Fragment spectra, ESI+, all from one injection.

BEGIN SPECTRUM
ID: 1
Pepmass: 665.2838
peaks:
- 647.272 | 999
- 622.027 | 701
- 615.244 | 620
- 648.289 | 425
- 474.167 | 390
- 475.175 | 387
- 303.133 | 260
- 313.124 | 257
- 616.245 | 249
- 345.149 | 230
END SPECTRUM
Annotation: Neutral losses: H2O to 647.272. Retention time: 3.2 min.

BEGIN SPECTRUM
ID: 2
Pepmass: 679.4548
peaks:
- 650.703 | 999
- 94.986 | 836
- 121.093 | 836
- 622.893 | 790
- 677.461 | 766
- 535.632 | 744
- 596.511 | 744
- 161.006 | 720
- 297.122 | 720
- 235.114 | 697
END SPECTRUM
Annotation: Ion formula probably C33H68NaO12+. This ion alone may not settle the call. Retention time: 5.1 min.

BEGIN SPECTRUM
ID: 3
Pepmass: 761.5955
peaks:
- 184.077 | 999 [C12H10NO+]
- 185.081 | 85
- 140.073 | 51
- 186.070 | 43
- 432.479 | 34
- 243.976 | 33
- 478.542 | 32
- 758.573 | 32
- 435.120 | 30
- 703.408 | 29
END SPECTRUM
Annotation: Likely the lipid SM 40:5;O2 (C45H83N2O6P, [M+H-H2O]+). Confidence 0.72. Retention time: 5.8 min.

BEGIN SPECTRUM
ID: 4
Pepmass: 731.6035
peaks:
- 184.076 | 999 [C12H10NO+]
- 731.607 | 110 [precursor]
- 185.079 | 58
- 125.004 | 55
- 86.101 | 24
- 196.927 | 18
- 352.293 | 16
- 239.244 | 16
- 710.129 | 16
- 104.113 | 15
END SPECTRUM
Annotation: Ion formula C41H84N2O6P+; adduct and structure open. This scan alone may not settle the call. Confidence 0.96. Retention time: 6.4 min.

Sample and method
Organism: Homo sapiens
Mass spectrometer: impact
Study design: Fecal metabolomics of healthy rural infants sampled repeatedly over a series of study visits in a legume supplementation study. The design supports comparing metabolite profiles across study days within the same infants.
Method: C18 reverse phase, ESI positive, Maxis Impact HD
Material: feces
Clinical group: healthy
Time: day 24
Extract: ethanol-water (9:1)
Dataset: Malawi Legume Study
